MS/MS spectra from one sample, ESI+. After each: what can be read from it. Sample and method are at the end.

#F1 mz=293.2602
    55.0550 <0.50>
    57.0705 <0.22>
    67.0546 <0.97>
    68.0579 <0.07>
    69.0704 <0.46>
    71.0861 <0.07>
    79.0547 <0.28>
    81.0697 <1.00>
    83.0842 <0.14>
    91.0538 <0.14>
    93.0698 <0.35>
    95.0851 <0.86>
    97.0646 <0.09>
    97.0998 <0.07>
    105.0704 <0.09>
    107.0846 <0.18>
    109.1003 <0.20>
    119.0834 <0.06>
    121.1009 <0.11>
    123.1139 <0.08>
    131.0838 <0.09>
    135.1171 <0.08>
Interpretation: Low-mass fragments fit 135.1171 C10H15+, 105.0704 C8H9+, 97.0998 C7H13+, 95.0851 C7H11+, 93.0698 C7H9+, 91.0538 C7H7+, 83.0842 C6H11+, 81.0697 C6H9+, 79.0547 C6H7+, 71.0861 C5H11+, 69.0704 C5H9+, 67.0546 C5H7+, 57.0705 C4H9+, 55.0550 C4H7+. Retention time: 49.0 min.

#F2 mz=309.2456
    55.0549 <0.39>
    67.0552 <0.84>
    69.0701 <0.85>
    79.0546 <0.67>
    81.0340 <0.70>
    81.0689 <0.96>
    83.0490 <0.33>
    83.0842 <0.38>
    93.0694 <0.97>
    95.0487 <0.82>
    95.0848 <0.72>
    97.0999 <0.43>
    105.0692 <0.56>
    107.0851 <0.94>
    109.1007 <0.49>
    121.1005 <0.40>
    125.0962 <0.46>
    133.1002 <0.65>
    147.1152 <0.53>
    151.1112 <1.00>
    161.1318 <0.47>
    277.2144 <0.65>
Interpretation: Low-mass fragments fit 109.1007 C8H13+, 107.0851 C8H11+, 97.0999 C7H13+, 93.0694 C7H9+, 83.0842 C6H11+, 79.0546 C6H7+, 69.0701 C5H9+, 67.0552 C5H7+, 55.0549 C4H7+. Retention time: 48.5 min.

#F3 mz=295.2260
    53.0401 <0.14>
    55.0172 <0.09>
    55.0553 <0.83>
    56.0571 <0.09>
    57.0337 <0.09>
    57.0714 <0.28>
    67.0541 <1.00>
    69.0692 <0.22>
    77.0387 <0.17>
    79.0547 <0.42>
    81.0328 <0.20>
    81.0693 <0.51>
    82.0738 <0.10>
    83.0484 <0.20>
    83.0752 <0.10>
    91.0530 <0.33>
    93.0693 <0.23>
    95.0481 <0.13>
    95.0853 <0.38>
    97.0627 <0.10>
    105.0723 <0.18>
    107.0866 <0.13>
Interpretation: C18H31O3+; most likely C18H30O3 as [M+H]+. No structure assigned. Confidence 0.72. Retention time: 47.2 min.
Peaks: 55.0172 = C3H3O+ | 55.0553 = C4H7+ | 57.0337 = C3H5O+ | 67.0541 = C5H7+ | 69.0692 = C5H9+ | 77.0387 = C6H5+ | 79.0547 = C6H7+ | 81.0328 = C5H5O+ | 81.0693 = C6H9+ | 83.0484 = C5H7O+ | 91.0530 = C7H7+ | 93.0693 = C7H9+ | 95.0481 = C6H7O+ | 95.0853 = C7H11+

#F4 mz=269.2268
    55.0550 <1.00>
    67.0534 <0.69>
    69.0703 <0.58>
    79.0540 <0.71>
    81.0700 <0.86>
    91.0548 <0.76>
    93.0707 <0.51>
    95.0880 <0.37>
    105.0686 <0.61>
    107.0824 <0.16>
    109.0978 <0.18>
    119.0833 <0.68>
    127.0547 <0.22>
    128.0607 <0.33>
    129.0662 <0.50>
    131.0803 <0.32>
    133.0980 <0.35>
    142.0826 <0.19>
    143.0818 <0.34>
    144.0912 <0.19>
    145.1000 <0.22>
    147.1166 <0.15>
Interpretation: Best ion formula, uncertain: C20H29+. Confidence 0.84. Retention time: 49.4 min.
Peaks: 55.0550 = C4H7+ | 67.0534 = C5H7+ | 69.0703 = C5H9+ | 79.0540 = C6H7+ (loss of C14H22) | 81.0700 = C6H9+ (loss of C14H20) | 91.0548 = C7H7+ (loss of C13H22) | 93.0707 = C7H9+ (loss of C13H20) | 105.0686 = C8H9+ (loss of C12H20) | 127.0547 = C10H7+ (loss of C10H22) | 147.1166 = C11H15+ (loss of C9H14)

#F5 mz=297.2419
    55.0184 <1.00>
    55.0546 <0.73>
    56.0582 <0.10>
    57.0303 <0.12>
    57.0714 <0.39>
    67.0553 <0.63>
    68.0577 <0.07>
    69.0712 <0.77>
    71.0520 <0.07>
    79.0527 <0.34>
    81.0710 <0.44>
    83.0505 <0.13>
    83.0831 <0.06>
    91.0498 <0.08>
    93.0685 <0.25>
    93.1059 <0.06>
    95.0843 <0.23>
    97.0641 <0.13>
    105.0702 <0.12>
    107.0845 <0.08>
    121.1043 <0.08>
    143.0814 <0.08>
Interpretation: A weak lead: FA 18:2;O, C18H32O3, [M+H]+. Confidence 0.65. Retention time: 47.0 min.
Peaks: 55.0184 = C3H3O+ | 55.0546 = C4H7+ | 67.0553 = C5H7+ | 79.0527 = C6H7+ | 81.0710 = C6H9+ | 93.0685 = C7H9+ | 95.0843 = C7H11+ | 97.0641 = C6H9O+ | 105.0702 = C8H9+ (loss of C10H24O3) | 107.0845 = C8H11+ (loss of C10H22O3)

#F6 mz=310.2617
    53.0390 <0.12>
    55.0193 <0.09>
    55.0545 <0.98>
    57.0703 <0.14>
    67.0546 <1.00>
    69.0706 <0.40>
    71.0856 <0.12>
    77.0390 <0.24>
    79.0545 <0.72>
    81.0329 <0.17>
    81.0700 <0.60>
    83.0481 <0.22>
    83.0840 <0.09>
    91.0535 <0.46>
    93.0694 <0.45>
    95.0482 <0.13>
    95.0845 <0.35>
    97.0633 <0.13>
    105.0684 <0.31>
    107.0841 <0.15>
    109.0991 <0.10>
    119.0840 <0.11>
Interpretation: Low-mass fragments fit 93.0694 C7H9+, 83.0840 C6H11+, 81.0700 C6H9+, 79.0545 C6H7+, 77.0390 C6H5+, 71.0856 C5H11+, 69.0706 C5H9+, 67.0546 C5H7+, 57.0703 C4H9+, 55.0545 C4H7+, 53.0390 C4H5+. Retention time: 47.6 min.

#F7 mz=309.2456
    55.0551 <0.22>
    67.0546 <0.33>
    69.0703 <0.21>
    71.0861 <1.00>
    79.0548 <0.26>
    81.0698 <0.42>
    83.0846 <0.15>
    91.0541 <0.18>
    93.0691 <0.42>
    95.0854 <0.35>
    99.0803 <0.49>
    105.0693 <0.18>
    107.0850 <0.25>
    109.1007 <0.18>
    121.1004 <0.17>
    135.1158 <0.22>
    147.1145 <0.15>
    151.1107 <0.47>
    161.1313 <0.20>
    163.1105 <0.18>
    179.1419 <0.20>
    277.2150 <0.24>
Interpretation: Low-mass fragments fit 109.1007 C8H13+, 107.0850 C8H11+, 105.0693 C8H9+, 95.0854 C7H11+, 91.0541 C7H7+, 83.0846 C6H11+, 81.0698 C6H9+, 79.0548 C6H7+, 71.0861 C5H11+, 69.0703 C5H9+, 67.0546 C5H7+, 55.0551 C4H7+. Retention time: 47.7 min.

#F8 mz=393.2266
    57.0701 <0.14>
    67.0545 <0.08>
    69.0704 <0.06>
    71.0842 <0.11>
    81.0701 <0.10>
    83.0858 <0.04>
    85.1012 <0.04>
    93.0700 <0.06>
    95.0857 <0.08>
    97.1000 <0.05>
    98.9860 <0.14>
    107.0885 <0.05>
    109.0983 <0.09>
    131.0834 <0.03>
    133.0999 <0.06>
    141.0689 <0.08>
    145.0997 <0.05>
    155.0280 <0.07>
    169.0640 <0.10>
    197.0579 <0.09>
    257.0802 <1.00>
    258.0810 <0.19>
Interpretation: Low-mass fragments fit 97.1000 C7H13+, 95.0857 C7H11+, 93.0700 C7H9+, 81.0701 C6H9+, 71.0842 C5H11+, 69.0704 C5H9+, 67.0545 C5H7+, 57.0701 C4H9+. Retention time: 47.3 min.

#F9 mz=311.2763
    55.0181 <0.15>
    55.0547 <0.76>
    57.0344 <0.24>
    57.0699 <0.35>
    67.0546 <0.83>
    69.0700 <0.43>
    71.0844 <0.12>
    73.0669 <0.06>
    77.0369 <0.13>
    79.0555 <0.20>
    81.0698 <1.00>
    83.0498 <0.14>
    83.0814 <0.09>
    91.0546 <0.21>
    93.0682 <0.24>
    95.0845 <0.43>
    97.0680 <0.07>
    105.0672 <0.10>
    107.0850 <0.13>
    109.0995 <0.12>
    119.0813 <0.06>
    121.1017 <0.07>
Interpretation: Low-mass fragments fit 107.0850 C8H11+, 91.0546 C7H7+, 83.0498 C5H7O+, 81.0698 C6H9+, 71.0844 C5H11+, 69.0700 C5H9+, 67.0546 C5H7+, 57.0699 C4H9+, 57.0344 C3H5O+, 55.0547 C4H7+, 55.0181 C3H3O+. Retention time: 49.5 min.

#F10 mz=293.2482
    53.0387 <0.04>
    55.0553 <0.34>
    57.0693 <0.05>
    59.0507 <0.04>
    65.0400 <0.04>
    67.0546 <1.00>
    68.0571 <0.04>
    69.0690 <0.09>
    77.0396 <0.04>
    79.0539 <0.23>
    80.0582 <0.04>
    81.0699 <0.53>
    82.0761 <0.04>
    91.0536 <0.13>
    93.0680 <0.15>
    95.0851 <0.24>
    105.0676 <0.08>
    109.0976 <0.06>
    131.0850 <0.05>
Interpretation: A weak lead: FA 18:3 methyl ester, C19H32O2, [M+H]+. Confidence 0.52. Retention time: 47.5 min.
Peaks: 53.0387 = C4H5+ | 55.0553 = C4H7+ | 57.0693 = C4H9+ | 67.0546 = C5H7+ | 69.0690 = C5H9+ | 79.0539 = C6H7+ | 81.0699 = C6H9+ | 91.0536 = C7H7+ | 93.0680 = C7H9+ | 95.0851 = C7H11+ (loss of C12H22O2)

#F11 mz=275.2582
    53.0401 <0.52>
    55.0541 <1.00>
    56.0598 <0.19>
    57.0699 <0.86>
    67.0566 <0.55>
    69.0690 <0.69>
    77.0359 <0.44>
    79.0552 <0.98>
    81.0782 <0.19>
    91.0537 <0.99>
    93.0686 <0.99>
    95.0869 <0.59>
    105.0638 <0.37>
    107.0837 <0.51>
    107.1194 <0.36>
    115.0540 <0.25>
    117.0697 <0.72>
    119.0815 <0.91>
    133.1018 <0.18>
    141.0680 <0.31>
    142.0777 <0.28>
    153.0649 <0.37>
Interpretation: Composition C16H35O3+; not identified further. A better scan would help confirm this. Retention time: 49.4 min.

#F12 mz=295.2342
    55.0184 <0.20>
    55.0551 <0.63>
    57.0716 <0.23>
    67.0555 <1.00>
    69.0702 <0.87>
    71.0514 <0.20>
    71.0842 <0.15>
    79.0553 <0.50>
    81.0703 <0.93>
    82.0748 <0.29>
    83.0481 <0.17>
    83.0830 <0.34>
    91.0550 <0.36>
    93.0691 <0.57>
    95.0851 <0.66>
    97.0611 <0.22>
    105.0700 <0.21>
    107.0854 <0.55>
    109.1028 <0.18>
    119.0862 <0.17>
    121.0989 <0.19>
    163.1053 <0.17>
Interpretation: Low-mass fragments fit 163.1053 C6H15N2O3+, 95.0851 C7H11+, 81.0703 C6H9+, 79.0553 C6H7+, 71.0842 C5H11+, 69.0702 C5H9+, 55.0551 C4H7+, 55.0184 C3H3O+. Retention time: 47.5 min.

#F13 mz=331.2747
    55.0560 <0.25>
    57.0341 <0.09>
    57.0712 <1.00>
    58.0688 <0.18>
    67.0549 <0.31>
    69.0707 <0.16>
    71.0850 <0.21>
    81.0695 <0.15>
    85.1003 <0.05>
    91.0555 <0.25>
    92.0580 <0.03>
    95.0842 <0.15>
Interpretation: Low-mass fragments fit 81.0695 C6H9+, 71.0850 C5H11+, 69.0707 C5H9+, 67.0549 C5H7+, 57.0341 C3H5O+. Retention time: 48.5 min.

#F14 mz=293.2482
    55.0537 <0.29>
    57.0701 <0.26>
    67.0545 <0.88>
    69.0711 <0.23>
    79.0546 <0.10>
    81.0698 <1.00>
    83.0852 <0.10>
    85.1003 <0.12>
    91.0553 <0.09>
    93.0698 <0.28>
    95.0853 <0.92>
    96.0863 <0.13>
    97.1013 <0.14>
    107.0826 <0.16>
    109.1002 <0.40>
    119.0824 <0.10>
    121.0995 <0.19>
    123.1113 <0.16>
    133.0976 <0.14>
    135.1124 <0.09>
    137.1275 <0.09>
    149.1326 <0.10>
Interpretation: A weak lead: FA 18:3 methyl ester, C19H32O2, [M+H]+. Confidence 0.57. Retention time: 47.1 min.
Peaks: 55.0537 = C4H7+ | 57.0701 = C4H9+ | 67.0545 = C5H7+ | 79.0546 = C6H7+ | 81.0698 = C6H9+ | 83.0852 = C6H11+ | 85.1003 = C6H13+ | 91.0553 = C7H7+ | 93.0698 = C7H9+ | 95.0853 = C7H11+ (loss of C12H22O2) | 97.1013 = C7H13+ (loss of C12H20O2) | 109.1002 = C8H13+ (loss of C11H20O2) | 149.1326 = C11H17+ (loss of C8H16O2)

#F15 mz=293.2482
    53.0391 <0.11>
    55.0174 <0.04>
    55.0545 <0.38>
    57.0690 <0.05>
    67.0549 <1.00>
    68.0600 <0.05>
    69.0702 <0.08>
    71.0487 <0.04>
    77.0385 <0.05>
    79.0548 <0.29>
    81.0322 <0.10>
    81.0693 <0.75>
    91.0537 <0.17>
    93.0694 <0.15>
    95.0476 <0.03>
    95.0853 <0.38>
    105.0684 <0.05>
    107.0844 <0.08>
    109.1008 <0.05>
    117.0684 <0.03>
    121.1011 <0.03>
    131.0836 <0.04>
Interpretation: A weak lead: FA 18:3 methyl ester, C19H32O2, [M+H]+. Confidence 0.52. Retention time: 48.5 min.
Peaks: 53.0391 = C4H5+ | 55.0545 = C4H7+ | 57.0690 = C4H9+ | 67.0549 = C5H7+ | 69.0702 = C5H9+ | 77.0385 = C6H5+ | 79.0548 = C6H7+ | 81.0322 = C5H5O+ | 81.0693 = C6H9+ | 91.0537 = C7H7+ | 93.0694 = C7H9+ | 95.0853 = C7H11+ (loss of C12H22O2) | 105.0684 = C8H9+ (loss of C11H24O2) | 107.0844 = C8H11+ (loss of C11H22O2) | 109.1008 = C8H13+ (loss of C11H20O2)

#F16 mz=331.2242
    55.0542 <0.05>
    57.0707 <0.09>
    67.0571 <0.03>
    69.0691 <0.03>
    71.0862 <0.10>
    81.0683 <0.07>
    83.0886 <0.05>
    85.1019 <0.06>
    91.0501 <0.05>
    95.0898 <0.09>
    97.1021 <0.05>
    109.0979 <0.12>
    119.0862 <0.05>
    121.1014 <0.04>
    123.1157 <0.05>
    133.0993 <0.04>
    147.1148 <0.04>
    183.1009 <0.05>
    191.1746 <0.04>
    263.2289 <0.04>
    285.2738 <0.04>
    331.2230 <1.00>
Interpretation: Low-mass fragments fit 97.1021 C7H13+, 85.1019 C6H13+, 71.0862 C5H11+, 69.0691 C5H9+, 57.0707 C4H9+, 55.0542 C4H7+. Retention time: 47.3 min.

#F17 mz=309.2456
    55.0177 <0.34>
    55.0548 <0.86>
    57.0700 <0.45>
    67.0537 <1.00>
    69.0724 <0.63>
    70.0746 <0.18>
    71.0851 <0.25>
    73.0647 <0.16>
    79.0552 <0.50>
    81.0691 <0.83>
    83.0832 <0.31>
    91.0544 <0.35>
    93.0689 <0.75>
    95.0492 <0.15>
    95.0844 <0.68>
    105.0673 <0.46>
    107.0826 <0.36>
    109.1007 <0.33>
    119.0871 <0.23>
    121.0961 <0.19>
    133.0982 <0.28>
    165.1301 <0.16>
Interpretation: Low-mass fragments fit 109.1007 C8H13+, 91.0544 C7H7+, 79.0552 C6H7+, 71.0851 C5H11+, 57.0700 C4H9+, 55.0548 C4H7+, 55.0177 C3H3O+. Retention time: 46.8 min.

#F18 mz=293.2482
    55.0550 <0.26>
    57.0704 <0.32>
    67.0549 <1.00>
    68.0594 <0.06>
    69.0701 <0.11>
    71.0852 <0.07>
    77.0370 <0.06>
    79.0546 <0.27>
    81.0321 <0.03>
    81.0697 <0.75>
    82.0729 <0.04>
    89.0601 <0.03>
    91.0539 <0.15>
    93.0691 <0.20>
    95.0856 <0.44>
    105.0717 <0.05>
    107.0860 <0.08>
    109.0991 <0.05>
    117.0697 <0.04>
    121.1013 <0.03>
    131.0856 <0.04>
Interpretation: C19H33O2+; most likely C19H32O2 as [M+H]+. No structure assigned. Confidence 0.81. Retention time: 49.3 min.
Peaks: 55.0550 = C4H7+ | 57.0704 = C4H9+ | 67.0549 = C5H7+ | 69.0701 = C5H9+ | 71.0852 = C5H11+ | 77.0370 = C6H5+ | 79.0546 = C6H7+ | 81.0697 = C6H9+ | 91.0539 = C7H7+ | 93.0691 = C7H9+ | 95.0856 = C7H11+ (loss of C12H22O2) | 107.0860 = C8H11+ (loss of C11H22O2) | 109.0991 = C8H13+ (loss of C11H20O2)

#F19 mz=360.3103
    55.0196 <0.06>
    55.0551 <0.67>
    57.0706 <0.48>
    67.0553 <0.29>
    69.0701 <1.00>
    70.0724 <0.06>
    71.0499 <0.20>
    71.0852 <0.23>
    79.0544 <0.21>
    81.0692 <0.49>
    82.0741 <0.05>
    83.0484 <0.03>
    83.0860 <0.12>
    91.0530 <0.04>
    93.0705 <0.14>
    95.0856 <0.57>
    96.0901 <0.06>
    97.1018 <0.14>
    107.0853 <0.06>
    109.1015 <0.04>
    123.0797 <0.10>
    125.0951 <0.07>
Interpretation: Best ion formula, uncertain: C20H42NO4+. Confidence 0.69. Retention time: 48.9 min.
Peaks: 55.0551 = C4H7+ | 57.0706 = C4H9+ | 67.0553 = C5H7+ | 69.0701 = C5H9+ | 71.0499 = C4H7O+ | 71.0852 = C5H11+ | 79.0544 = C6H7+ | 81.0692 = C6H9+ | 83.0860 = C6H11+ | 93.0705 = C7H9+ | 95.0856 = C7H11+ | 97.1018 = C7H13+ | 107.0853 = C8H11+ | 109.1015 = C8H13+ | 123.0797 = C8H11O+ | 125.0951 = C8H13O+

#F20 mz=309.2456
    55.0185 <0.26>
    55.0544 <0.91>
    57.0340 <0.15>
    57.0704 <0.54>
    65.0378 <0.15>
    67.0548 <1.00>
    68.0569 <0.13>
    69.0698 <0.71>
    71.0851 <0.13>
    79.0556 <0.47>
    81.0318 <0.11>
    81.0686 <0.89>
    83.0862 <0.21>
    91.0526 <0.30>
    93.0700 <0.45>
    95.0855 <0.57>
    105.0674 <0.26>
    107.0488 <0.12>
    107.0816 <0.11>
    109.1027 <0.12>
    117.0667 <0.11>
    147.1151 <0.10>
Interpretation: Low-mass fragments fit 95.0855 C7H11+, 93.0700 C7H9+, 83.0862 C6H11+, 71.0851 C5H11+, 69.0698 C5H9+, 67.0548 C5H7+, 57.0704 C4H9+, 57.0340 C3H5O+, 55.0544 C4H7+, 55.0185 C3H3O+. Retention time: 49.5 min.

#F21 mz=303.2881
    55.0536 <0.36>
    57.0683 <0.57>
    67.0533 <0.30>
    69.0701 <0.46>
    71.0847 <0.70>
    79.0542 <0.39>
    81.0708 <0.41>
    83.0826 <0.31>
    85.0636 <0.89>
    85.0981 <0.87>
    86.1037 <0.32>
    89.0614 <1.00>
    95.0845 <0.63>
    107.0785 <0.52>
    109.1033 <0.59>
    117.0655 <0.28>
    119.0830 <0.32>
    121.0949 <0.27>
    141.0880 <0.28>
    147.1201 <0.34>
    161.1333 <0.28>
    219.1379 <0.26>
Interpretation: Best ion formula, uncertain: C18H39O3+. Some main peaks are unassigned, so the spectrum may be mixed. Retention time: 49.4 min.

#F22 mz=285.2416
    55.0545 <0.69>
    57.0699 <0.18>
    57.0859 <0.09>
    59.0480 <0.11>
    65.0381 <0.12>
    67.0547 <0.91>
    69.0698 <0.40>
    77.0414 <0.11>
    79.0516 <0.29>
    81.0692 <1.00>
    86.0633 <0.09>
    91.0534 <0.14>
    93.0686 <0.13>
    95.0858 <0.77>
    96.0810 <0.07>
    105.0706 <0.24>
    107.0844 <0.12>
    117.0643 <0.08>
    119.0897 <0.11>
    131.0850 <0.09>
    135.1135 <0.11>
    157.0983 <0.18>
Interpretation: Best ion formula, uncertain: C17H33O3+. Confidence 0.80. Retention time: 47.5 min.
Possible structures for C17H32O3 [M+H]+ (probability): Avocadyne, C#CCCCCCCCCCCCC(O)CC(O)CO (0.10) | none of these (0.90)
Peaks: 55.0545 = C4H7+ | 57.0699 = C4H9+ | 59.0480 = C3H7O+ | 65.0381 = C5H5+ | 67.0547 = C5H7+ | 69.0698 = C5H9+ | 81.0692 = C6H9+ | 91.0534 = C7H7+ (loss of C10H26O3) | 93.0686 = C7H9+ (loss of C10H24O3) | 95.0858 = C7H11+ (loss of C10H22O3) | 105.0706 = C8H9+ (loss of C9H24O3) | 107.0844 = C8H11+ (loss of C9H22O3)

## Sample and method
Organism: Sarcandra hainanensis
Acquired on: 6520B Q-TOF LC/MS
Material: plant extract
Dataset: UPLC-MS/MS data of Sarcandra hainanensis extract
